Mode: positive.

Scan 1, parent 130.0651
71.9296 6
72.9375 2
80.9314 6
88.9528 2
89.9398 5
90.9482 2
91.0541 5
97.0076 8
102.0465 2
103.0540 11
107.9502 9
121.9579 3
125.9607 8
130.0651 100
The ion is C9H8N+. Observed at 3.2 min.

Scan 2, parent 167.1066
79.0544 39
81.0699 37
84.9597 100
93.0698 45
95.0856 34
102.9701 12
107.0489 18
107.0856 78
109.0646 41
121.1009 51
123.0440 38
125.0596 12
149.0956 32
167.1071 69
The ion is C10H15O2+. Confidence 1.00. Observed at 3.5 min.
Peak formulas, by exact mass: m/z 79.0544 C6H7+ (loss of C4H8O2) | m/z 81.0699 C6H9+ (loss of C4H6O2) | m/z 93.0698 C7H9+ (loss of C3H6O2) | m/z 95.0856 C7H11+ (loss of C3H4O2) | m/z 107.0489 C7H7O+ (loss of C3H8O) | m/z 107.0856 C8H11+ (loss of C2H4O2) | m/z 109.0646 C7H9O+ (loss of C3H6O) | m/z 121.1009 C9H13+ (loss of CH2O2) | m/z 123.0440 C7H7O2+ (loss of C3H8) | m/z 125.0596 C7H9O2+ (loss of C3H6) | m/z 149.0956 C10H13O+ (loss of H2O) | m/z 167.1071 precursor

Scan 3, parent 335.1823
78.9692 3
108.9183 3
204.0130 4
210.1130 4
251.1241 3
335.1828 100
Tentative composition C17H28NaO5+. Observed at 3.3 min.

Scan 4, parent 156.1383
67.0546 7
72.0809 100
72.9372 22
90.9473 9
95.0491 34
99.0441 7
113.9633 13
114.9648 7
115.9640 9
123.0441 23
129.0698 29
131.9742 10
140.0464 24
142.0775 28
The ion is C9H18NO+. This scan alone may not settle the call. Some main peaks are unassigned, so the spectrum may be mixed. Observed at 3.4 min.

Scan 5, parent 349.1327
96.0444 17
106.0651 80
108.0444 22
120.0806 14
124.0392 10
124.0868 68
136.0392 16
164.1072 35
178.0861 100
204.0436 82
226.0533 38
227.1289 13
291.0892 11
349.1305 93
Formula candidates: C16H21N4O3S+ (score 0.72, explains 94%). The first would be C16H20N4O3S as [M+H]+. If C16H21N4O3S+: main product ions: 227.1289 C13H15N4+, 226.0533 C10H12NO3S+, 178.0861 C10H12NO2+, 164.1072 C10H14NO+, 136.0392 C7H6NO2+, 124.0868 C6H10N3+, 124.0392 C6H6NO2+, 120.0806 C8H10N+, 108.0444 C6H6NO+, 106.0651 C7H8N+, 96.0444 C5H6NO+. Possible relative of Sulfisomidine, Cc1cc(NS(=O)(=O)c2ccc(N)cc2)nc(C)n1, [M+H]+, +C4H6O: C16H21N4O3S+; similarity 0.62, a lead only. Observed at 3.5 min.

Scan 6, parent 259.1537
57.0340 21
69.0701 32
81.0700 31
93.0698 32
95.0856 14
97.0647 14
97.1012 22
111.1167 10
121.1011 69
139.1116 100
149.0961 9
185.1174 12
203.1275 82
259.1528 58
Tentative composition C13H23O5+. Confidence 0.88. Observed at 3.5 min.
Peak formulas, by exact mass: m/z 57.0340 C3H5O+ | m/z 69.0701 C5H9+ | m/z 81.0700 C6H9+ | m/z 93.0698 C7H9+ | m/z 95.0856 C7H11+ | m/z 97.0647 C6H9O+ | m/z 97.1012 C7H13+ | m/z 111.1167 C8H15+ | m/z 121.1011 C9H13+ | m/z 139.1116 C9H15O+ | m/z 149.0961 C10H13O+ | m/z 185.1174 C10H17O3+ (loss of C3H6O2) | m/z 203.1275 C10H19O4+ (loss of C3H4O) | m/z 259.1528 precursor
Possible structures for C13H22O5 [M+H]+ (probability): 10-(oxiran-2-ylmethoxy)-10-oxodecanoic acid, O=C(O)CCCCCCCCC(=O)OCC1CO1: 0.22 | other: 0.78

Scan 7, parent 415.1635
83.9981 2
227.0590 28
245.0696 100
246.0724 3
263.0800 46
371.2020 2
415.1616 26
Formula candidates: C17H27N4O6S+ (score 0.10, explains 89%). Observed at 3.3 min.

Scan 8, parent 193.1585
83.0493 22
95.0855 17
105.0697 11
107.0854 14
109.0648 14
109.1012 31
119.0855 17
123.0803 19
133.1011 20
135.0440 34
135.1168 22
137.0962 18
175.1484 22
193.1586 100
Ion C13H21O+, likely [M+H]+ of C13H20O; structure open. Confidence 0.77. Observed at 3.2 min.
Peak formulas, by exact mass: m/z 83.0493 C5H7O+ | m/z 95.0855 C7H11+ (loss of C6H10O) | m/z 105.0697 C8H9+ (loss of C5H12O) | m/z 107.0854 C8H11+ (loss of C5H10O) | m/z 109.0648 C7H9O+ (loss of C6H12) | m/z 109.1012 C8H13+ (loss of C5H8O) | m/z 119.0855 C9H11+ (loss of C4H10O) | m/z 123.0803 C8H11O+ (loss of C5H10) | m/z 133.1011 C10H13+ (loss of C3H8O) | m/z 135.1168 C10H15+ (loss of C3H6O) | m/z 137.0962 C9H13O+ (loss of C4H8) | m/z 175.1484 C13H19+ (loss of H2O) | m/z 193.1586 precursor

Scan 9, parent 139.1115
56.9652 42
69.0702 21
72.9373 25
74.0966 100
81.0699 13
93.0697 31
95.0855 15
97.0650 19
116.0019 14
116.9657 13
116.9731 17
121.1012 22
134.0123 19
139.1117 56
The ion is C9H15O+. Some main peaks are unassigned, so the spectrum may be mixed. Observed at 3.7 min.

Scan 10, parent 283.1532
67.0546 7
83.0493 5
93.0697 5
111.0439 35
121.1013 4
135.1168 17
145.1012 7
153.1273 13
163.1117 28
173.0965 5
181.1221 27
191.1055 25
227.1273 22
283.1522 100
Tentative composition C15H23O5+. This ion alone may not settle the call. Confidence 0.83. Observed at 3.4 min.
Peak formulas, by exact mass: m/z 67.0546 C5H7+ | m/z 83.0493 C5H7O+ | m/z 93.0697 C7H9+ | m/z 111.0439 C6H7O2+ | m/z 121.1013 C9H13+ | m/z 135.1168 C10H15+ | m/z 145.1012 C11H13+ | m/z 153.1273 C10H17O+ | m/z 163.1117 C11H15O+ | m/z 173.0965 C12H13O+ | m/z 181.1221 C11H17O2+ | m/z 227.1273 C12H19O4+ (loss of C3H4O) | m/z 283.1522 precursor

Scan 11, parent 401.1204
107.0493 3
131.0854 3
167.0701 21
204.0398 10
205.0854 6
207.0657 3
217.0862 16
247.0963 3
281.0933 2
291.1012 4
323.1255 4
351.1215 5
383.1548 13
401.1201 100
Ion C19H22NaO8+, likely [M+Na]+ of C19H22O8; structure open. Confidence 0.75. Observed at 3.3 min.
Peak formulas, by exact mass: m/z 107.0493 C7H7O+ | m/z 131.0854 C10H11+ | m/z 167.0701 C9H11O3+ | m/z 204.0398 C9H9NaO4+• | m/z 205.0854 C12H13O3+ | m/z 207.0657 C11H11O4+ | m/z 217.0862 C13H13O3+ | m/z 247.0963 C14H15O4+ | m/z 323.1255 C18H20NaO4+ (loss of CH2O4) | m/z 401.1201 precursor

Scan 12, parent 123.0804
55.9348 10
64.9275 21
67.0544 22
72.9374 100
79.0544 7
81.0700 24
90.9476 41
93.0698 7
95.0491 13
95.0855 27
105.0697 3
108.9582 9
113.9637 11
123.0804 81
Ion C8H11O+, likely [M+H]+ of C8H10O; structure open. Observed at 3.5 min.

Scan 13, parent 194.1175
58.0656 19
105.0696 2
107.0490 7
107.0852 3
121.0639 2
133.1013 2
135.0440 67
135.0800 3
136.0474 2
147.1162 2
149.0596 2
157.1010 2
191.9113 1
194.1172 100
Ion C11H16NO2+, likely [M]+ of C11H16NO2; structure open. Confidence 0.86. Observed at 3.4 min.
Peak formulas, by exact mass: m/z 58.0656 C3H8N+ | m/z 107.0490 C7H7O+ (loss of C4H9NO) | m/z 135.0440 C8H7O2+ (loss of C3H9N) | m/z 194.1172 precursor
Possible structures for C11H16NO2 [M]+ (probability): (4-carboxyphenyl)methyl-trimethylazanium, C[N+](C)(C)Cc1ccc(C(=O)O)cc1: 0.52 | (3-carboxyphenyl)methyl-trimethylazanium, C[N+](C)(C)Cc1cccc(C(=O)O)c1: 0.06 | other: 0.42

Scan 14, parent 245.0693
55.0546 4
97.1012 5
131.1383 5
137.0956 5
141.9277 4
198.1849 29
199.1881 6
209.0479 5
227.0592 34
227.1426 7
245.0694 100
Likely metal adduct ion. This scan alone may not settle the call. Confidence 0.90. Observed at 3.3 min.

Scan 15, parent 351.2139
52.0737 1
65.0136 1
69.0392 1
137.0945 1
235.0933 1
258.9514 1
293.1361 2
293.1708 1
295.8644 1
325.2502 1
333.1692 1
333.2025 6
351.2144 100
Ion C18H32NaO5+, likely [M+Na]+ of C18H32O5; structure open. This scan alone may not settle the call. Confidence 0.92. Observed at 3.5 min.
Peak formulas, by exact mass: m/z 137.0945 C7H14NaO+ | m/z 235.0933 C11H16NaO4+ | m/z 293.1361 C14H22NaO5+ (loss of C4H10) | m/z 333.2025 C18H30NaO4+ (loss of H2O) | m/z 351.2144 precursor

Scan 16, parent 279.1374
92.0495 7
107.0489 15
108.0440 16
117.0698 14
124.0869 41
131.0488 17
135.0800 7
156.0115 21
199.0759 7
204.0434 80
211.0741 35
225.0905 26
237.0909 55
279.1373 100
The ion is C19H19O2+. This scan alone may not settle the call. Observed at 3.6 min.

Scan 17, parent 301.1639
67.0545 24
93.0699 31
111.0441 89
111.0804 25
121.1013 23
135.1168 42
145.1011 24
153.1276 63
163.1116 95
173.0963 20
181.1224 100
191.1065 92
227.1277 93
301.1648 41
Tentative composition C15H25O6+. Confidence 0.88. Observed at 3.4 min.
Peak formulas, by exact mass: m/z 67.0545 C5H7+ | m/z 93.0699 C7H9+ | m/z 111.0441 C6H7O2+ | m/z 111.0804 C7H11O+ | m/z 121.1013 C9H13+ | m/z 135.1168 C10H15+ | m/z 145.1011 C11H13+ | m/z 153.1276 C10H17O+ | m/z 163.1116 C11H15O+ | m/z 173.0963 C12H13O+ | m/z 181.1224 C11H17O2+ | m/z 191.1065 C12H15O2+ | m/z 227.1277 C12H19O4+ (loss of C3H6O2) | m/z 301.1648 precursor

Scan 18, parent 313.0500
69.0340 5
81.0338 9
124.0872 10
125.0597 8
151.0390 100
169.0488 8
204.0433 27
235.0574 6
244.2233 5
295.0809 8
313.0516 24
Low-mass fragments fit 125.0597 C7H9O2+, 81.0338 C5H5O+. Observed at 3.5 min.

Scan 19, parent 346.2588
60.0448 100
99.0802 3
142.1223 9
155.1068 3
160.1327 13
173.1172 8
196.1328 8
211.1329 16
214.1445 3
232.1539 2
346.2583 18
Tentative composition C18H36NO5+. This scan alone may not settle the call. Confidence 0.86. Observed at 3.7 min.
Peak formulas, by exact mass: m/z 60.0448 C2H6NO+ | m/z 142.1223 C8H16NO+ | m/z 160.1327 C8H18NO2+ | m/z 173.1172 C9H17O3+ | m/z 346.2583 precursor

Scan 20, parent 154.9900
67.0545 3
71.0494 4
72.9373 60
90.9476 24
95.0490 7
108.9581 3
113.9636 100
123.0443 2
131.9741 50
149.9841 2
Likely inorganic or metal-containing ion. Confidence 0.80. Observed at 3.6 min.

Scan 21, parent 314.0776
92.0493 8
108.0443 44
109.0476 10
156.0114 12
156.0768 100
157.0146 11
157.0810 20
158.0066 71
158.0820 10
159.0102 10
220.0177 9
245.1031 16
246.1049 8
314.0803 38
Low-mass fragments fit 156.0768 C6H10N3O2+, 108.0443 C6H6NO+, 92.0493 C6H6N+. Observed at 3.6 min.

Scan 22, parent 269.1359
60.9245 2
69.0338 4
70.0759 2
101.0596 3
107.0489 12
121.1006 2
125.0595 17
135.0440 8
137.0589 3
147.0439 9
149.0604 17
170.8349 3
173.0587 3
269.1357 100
Low-mass fragments fit 121.1006 C9H13+, 101.0596 C5H9O2+, 69.0338 C4H5O+. Observed at 3.3 min.

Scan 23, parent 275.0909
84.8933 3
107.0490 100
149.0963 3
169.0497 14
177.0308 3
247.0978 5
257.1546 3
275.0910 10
[M+H]+ of C15H14O5, probably phloretin, O=C(CCc1ccc(O)cc1)c1c(O)cc(O)cc1O. Confidence 0.74. Observed at 3.4 min.
Peak formulas, by exact mass: m/z 107.0490 C7H7O+ hydroxybenzyl | m/z 169.0497 C8H9O4+ (*CC(=O)c1c(O)cc(O)cc1O) | m/z 275.0910 precursor
Possible structures for C15H14O5 [M+H]+ (probability): phloretin, O=C(CCc1ccc(O)cc1)c1c(O)cc(O)cc1O: 0.74 | other: 0.26

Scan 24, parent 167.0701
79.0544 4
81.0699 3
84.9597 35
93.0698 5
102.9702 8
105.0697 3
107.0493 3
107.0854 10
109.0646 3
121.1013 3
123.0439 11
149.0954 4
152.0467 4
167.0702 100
The ion is C9H11O3+. Observed at 3.6 min.

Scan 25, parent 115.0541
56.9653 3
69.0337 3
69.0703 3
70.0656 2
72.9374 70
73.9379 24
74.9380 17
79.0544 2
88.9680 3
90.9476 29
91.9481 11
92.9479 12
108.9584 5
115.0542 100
The ion is C9H7+. This ion alone may not settle the call. Some main peaks are unassigned, so the spectrum may be mixed. Observed at 3.3 min.

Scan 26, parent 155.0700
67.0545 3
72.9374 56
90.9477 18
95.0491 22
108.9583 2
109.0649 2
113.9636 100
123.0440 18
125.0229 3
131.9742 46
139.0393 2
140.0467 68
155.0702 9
The ion is C8H11O3+. Possibly formed in the source. Some main peaks are unassigned, so the spectrum may be mixed. Observed at 3.4 min.

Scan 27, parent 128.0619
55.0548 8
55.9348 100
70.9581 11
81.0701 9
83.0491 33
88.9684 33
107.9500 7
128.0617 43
Likely inorganic or metal-containing ion. This scan alone may not settle the call. Confidence 0.78. Observed at 3.7 min.

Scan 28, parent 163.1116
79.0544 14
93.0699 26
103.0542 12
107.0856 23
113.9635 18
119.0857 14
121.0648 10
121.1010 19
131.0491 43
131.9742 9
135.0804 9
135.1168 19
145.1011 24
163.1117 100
The ion is C11H15O+. Confidence 1.00. Observed at 3.4 min.
Peak formulas, by exact mass: m/z 79.0544 C6H7+ (loss of C5H8O) | m/z 93.0699 C7H9+ (loss of C4H6O) | m/z 103.0542 C8H7+ (loss of C3H8O) | m/z 107.0856 C8H11+ (loss of C3H4O) | m/z 119.0857 C9H11+ (loss of C2H4O) | m/z 121.0648 C8H9O+ (loss of C3H6) | m/z 121.1010 C9H13+ (loss of C2H2O) | m/z 135.0804 C9H11O+ (loss of C2H4) | m/z 135.1168 C10H15+ (loss of CO) | m/z 145.1011 C11H13+ (loss of H2O) | m/z 163.1117 precursor

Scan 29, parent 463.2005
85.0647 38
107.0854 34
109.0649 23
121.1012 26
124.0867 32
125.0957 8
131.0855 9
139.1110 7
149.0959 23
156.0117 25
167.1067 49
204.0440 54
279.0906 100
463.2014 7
Ion C22H31N4O5S+, likely [M+H]+ of C22H30N4O5S; structure open. Class: Benzene and substituted derivatives. Confidence 0.72. Observed at 3.5 min.
Peak formulas, by exact mass: m/z 85.0647 C5H9O+ | m/z 107.0854 C8H11+ | m/z 109.0649 C7H9O+ | m/z 121.1012 C9H13+ | m/z 124.0867 C6H10N3+ | m/z 125.0957 C8H13O+ | m/z 131.0855 C10H11+ | m/z 139.1110 C9H15O+ | m/z 149.0959 C10H13O+ | m/z 156.0117 C6H6NO2S+ | m/z 167.1067 C10H15O2+ | m/z 279.0906 C12H15N4O2S+ | m/z 463.2014 precursor

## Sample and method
Sample origin: Homo sapiens
Instrument: Q Exactive
Study design: Human stool metabolomics from healthy adults sampled at baseline and during sleep restriction or sleep loss. Samples were collected at two visits, with repeated injections of each sample. Blanks, wash runs and a standard mix serve as controls.
Sample metadata: extract: ethanol-water (9:1); time: visit 2; method: C18 reverse phase, positive mode, Q Exactive; material: stool; treatment: sleep restriction/sleep loss
Dataset: ONR Primary - Stool
